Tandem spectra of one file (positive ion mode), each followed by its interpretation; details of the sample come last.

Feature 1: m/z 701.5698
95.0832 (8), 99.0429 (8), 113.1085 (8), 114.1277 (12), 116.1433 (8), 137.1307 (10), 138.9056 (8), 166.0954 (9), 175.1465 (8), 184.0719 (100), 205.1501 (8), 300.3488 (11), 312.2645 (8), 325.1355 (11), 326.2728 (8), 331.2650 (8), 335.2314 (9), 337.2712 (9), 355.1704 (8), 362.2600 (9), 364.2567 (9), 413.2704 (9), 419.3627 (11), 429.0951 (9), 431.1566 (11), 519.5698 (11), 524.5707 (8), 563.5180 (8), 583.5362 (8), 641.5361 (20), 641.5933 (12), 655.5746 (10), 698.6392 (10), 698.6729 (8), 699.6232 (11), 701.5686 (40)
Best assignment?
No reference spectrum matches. No confident formula. Small ions: 116.1433 C7H18N+, 114.1277 C7H16N+. It comes off at 12.5 min.

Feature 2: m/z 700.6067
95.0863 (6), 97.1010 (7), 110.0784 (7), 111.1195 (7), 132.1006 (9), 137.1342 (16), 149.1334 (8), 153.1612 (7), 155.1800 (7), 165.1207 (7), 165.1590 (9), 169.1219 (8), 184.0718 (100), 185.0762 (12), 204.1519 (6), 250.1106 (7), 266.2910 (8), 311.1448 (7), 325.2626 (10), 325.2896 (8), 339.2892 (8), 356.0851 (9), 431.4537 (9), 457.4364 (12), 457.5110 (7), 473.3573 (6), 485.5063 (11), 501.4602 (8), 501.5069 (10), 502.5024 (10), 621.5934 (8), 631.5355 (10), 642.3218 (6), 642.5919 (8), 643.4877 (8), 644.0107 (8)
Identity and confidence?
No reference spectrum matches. No confident formula. Small ions: 155.1800 C11H23+, 97.1010 C7H13+, 95.0863 C7H11+. It comes off at 10.9 min.

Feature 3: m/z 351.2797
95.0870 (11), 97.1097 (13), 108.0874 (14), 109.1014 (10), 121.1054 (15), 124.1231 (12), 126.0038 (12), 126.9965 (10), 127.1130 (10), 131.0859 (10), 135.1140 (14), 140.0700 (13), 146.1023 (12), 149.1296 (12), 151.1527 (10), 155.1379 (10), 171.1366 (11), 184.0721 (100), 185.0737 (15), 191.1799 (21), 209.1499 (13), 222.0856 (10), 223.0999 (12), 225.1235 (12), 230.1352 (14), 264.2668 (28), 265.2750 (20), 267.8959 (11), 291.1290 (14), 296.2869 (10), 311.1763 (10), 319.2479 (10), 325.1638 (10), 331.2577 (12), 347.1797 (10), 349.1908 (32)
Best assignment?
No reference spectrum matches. No confident formula. Small ions: 131.0859 C10H11+, 109.1014 C8H13+. It comes off at 8.5 min.

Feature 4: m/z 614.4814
119.0852 (22, C9H11+), 133.0859 (100, C6H13O3+), 149.0242 (9), 173.1370 (11), 175.0938 (18), 177.1108 (31, C8H17O4+), 187.1499 (8), 188.0348 (9), 199.0882 (9), 239.1472 (10, C10H23O6+), 240.9069 (8), 246.1558 (8), 272.3033 (10), 283.1659 (8), 286.3082 (9, C18H40NO+), 289.1414 (9), 291.1887 (11), 310.1953 (8), 313.2137 (10, C21H29O2+), 315.2893 (8, C19H39O3+), 317.2018 (9), 326.2082 (8), 328.2976 (8, C23H38N+), 337.2780 (10), 339.2890 (9), 340.2841 (9), 343.1873 (8), 349.1775 (10), 350.1940 (8), 371.2200 (9), 415.2510 (12, C18H39O10+), 415.3138 (9), 427.3944 (11), 499.7168 (9), 500.2680 (8), 611.5535 (9)
Annotation?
Ion C31H68NO10+, likely [M+NH4]+ of C31H64O10; structure open. It comes off at 7.4 min.
Ranked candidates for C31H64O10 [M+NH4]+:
- CCCCCCCCCCCCCOCCOCCOCCOCCOCCOCCOCCOCCOCCO (20%)
- COCCCCCCC(OC)C(CCCCCCCCOCCOCCOCCOCCOCCOCCO)OC (3%)
- CC(C)CCCCCCCCCCOCCOCCOCCOCCOCCOCCOCCOCCOCCO (3%)
- not listed (74%)

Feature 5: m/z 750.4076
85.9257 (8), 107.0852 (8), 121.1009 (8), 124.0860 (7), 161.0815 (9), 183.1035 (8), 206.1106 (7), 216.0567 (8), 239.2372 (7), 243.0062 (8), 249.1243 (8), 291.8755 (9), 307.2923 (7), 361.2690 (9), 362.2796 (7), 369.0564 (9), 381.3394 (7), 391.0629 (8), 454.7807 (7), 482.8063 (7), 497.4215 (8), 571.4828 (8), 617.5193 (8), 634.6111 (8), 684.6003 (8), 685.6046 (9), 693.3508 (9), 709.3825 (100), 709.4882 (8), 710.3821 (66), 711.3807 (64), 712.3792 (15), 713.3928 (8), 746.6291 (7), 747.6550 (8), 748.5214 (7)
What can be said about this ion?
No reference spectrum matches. No confident formula. Small ions: 124.0860 C6H10N3+, 121.1009 C9H13+, 107.0852 C8H11+. It comes off at 13.1 min.

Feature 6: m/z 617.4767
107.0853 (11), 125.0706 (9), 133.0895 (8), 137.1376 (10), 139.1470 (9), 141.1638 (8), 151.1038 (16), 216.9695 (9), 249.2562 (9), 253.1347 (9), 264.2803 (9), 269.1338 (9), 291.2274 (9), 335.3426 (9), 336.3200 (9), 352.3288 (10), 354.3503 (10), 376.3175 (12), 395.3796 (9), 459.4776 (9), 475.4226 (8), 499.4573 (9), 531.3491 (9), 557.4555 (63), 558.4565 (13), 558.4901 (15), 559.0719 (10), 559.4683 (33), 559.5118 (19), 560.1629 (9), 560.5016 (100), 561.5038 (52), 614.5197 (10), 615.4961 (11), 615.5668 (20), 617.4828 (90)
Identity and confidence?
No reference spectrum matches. No confident formula. Losses from the precursor: C2H4O2 to 557.4555. Small ions: 141.1638 C10H21+, 139.1470 C10H19+, 107.0853 C8H11+. It comes off at 11.3 min.

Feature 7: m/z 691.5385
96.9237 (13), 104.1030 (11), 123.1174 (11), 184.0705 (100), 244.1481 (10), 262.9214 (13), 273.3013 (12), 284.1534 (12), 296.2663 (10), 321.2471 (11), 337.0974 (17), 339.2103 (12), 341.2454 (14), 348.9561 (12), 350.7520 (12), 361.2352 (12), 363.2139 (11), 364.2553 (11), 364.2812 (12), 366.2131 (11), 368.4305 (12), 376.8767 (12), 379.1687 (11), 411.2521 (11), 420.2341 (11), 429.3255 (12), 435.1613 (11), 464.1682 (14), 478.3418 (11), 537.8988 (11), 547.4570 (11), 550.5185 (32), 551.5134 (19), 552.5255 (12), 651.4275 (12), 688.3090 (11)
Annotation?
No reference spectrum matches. No confident formula. Losses from the precursor: C2H8NO4P to 550.5185. Small ions: 123.1174 C9H15+. It comes off at 7.8 min.

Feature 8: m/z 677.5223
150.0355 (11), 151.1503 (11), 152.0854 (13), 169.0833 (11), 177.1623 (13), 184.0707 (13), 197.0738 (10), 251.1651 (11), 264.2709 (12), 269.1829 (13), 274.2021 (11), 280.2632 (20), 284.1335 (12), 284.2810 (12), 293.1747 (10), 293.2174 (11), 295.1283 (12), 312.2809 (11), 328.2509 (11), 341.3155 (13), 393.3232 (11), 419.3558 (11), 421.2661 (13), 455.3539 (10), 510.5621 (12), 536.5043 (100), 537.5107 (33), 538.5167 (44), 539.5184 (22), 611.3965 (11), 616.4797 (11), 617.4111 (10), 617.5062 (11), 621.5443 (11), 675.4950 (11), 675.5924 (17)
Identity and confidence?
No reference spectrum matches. No confident formula. Losses from the precursor: C2H4O2 to 617.5062, C2H8NO4P to 536.5043. It comes off at 9.5 min.

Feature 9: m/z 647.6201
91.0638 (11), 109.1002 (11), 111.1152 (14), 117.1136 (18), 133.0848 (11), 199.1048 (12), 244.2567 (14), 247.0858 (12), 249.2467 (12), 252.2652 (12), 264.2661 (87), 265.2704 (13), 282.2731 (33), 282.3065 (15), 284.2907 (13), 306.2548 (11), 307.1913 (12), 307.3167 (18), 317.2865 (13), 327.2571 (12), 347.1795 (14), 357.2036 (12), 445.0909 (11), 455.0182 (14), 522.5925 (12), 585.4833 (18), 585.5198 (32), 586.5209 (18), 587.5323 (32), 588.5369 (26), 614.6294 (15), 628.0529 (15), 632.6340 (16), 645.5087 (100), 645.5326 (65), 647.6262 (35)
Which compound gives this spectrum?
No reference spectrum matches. No confident formula. Small ions: 117.1136 C4H13N4+, 109.1002 C8H13+. It comes off at 12.3 min.

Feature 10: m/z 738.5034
94.8876 (13), 120.9649 (17), 123.1154 (12, C9H15+), 151.1504 (13), 164.0068 (100, C2H8NNaO4P+), 168.0690 (13), 175.1071 (13), 184.0730 (27), 187.1473 (11, C14H19+), 228.1794 (13), 230.1395 (12), 231.1201 (13), 253.0843 (13), 257.2130 (22, C18H27N+•), 286.3097 (11, C18H40NO+), 313.2737 (24, C19H37O3+), 459.2309 (11), 467.3736 (21), 483.3970 (11), 510.5564 (30, C34H72NO+), 511.5535 (14), 575.5037 (12, C37H67O4+), 597.4803 (25, C37H66NaO4+), 598.4824 (13), 599.5032 (30), 601.5165 (11, C37H70NaO4+), 680.5349 (12), 695.4584 (28, C37H69NaO8P+), 696.4522 (13, C36H68NNaO8P+), 697.4832 (16), 698.5175 (11), 735.4964 (16), 735.5504 (15), 736.5353 (13), 736.6505 (18), 738.5123 (19)
Which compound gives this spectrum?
Tentative composition C39H74NNaO8P+. This ion alone may not settle the call. It comes off at 9.6 min.

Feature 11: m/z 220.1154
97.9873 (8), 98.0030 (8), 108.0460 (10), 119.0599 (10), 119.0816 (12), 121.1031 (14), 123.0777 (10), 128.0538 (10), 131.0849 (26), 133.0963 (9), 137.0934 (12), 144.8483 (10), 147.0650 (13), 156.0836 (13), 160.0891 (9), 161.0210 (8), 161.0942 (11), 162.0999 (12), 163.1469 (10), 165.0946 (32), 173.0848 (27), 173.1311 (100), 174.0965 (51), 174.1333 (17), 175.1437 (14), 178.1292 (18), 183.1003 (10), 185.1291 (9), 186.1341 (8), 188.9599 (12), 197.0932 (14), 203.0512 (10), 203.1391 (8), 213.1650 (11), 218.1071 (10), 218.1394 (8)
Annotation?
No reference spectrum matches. No confident formula. Small ions: 131.0849 C10H11+. It comes off at 7.2 min.

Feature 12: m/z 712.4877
120.9656 (14), 133.0345 (14), 139.0719 (12), 149.1286 (12), 164.0073 (41), 165.0090 (17), 165.1131 (12, C10H15NO+•), 181.1265 (12), 184.0730 (100, C5H15NO4P+), 185.0749 (18), 204.0866 (15, C8H14NO5+), 213.1187 (15), 255.2138 (12), 276.1614 (14), 279.1226 (14, C15H19O5+), 319.2586 (19), 323.1598 (18, C14H28O6P+), 325.1677 (18, C20H23NO3+•), 337.2718 (36, C21H37O3+), 339.2871 (13, C21H39O3+), 340.8380 (15), 549.4850 (19, C35H65O4+), 571.4684 (25, C37H63O4+), 572.4868 (15), 573.4888 (19, C37H65O4+), 575.5024 (47, C37H67O4+), 576.5031 (14), 619.2614 (12), 653.4486 (18, C37H66O7P+), 669.4525 (25), 669.4921 (19), 670.4645 (17), 671.4532 (17, C36H66NO8P+•), 708.5085 (12), 710.6218 (12), 710.6457 (16)
What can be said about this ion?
Tentative composition C39H71NO8P+. It comes off at 9.3 min.

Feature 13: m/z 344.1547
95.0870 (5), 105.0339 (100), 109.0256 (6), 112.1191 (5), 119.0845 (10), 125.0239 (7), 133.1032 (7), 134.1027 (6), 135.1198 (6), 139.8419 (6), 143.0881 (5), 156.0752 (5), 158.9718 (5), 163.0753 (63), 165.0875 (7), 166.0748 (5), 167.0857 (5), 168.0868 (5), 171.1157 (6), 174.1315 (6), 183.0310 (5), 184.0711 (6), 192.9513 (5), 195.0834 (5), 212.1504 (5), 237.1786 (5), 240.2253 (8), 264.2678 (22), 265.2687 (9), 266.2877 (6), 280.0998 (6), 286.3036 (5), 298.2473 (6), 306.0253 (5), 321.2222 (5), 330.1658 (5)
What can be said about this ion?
Tentative composition C20H23O5+. What was isolated is the M+1 isotope of that ion. It comes off at 6.7 min.

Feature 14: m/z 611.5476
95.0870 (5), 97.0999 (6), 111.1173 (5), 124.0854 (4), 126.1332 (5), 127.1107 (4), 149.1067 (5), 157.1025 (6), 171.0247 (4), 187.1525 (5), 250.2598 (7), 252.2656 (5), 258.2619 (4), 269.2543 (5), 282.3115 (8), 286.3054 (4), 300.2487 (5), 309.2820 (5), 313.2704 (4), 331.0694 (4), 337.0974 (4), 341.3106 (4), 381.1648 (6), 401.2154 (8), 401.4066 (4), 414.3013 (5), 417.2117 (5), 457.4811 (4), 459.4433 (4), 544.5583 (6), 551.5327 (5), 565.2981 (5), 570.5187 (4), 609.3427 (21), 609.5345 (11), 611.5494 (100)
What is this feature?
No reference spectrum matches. No confident formula. Small ions: 149.1067 C9H13N2+, 111.1173 C8H15+, 97.0999 C7H13+. It comes off at 12.2 min.

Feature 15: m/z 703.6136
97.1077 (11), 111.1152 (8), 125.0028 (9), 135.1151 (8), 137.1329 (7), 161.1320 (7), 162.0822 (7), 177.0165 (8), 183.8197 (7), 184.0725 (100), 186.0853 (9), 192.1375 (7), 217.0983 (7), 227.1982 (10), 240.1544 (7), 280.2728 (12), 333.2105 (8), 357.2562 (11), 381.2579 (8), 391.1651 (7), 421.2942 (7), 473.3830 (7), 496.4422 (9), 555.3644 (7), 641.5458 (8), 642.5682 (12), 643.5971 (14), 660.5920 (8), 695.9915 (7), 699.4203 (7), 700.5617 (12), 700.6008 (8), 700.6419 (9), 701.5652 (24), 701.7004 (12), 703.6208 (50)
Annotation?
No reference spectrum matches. No confident formula. Losses from the precursor: C2H4O2 to 643.5971. Small ions: 161.1320 C12H17+, 137.1329 C10H17+. It comes off at 12.2 min.

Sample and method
Organism: Homo sapiens
Instrument: maXis
Treatment: culture in medium at set pH
Dose: pH 6.5
Clinical group: cystic fibrosis
Material: cystic fibrosis sputum
Project: WinCF pH Experiment Dec 2015
Tags: Cystic Fibrosis
MassIVE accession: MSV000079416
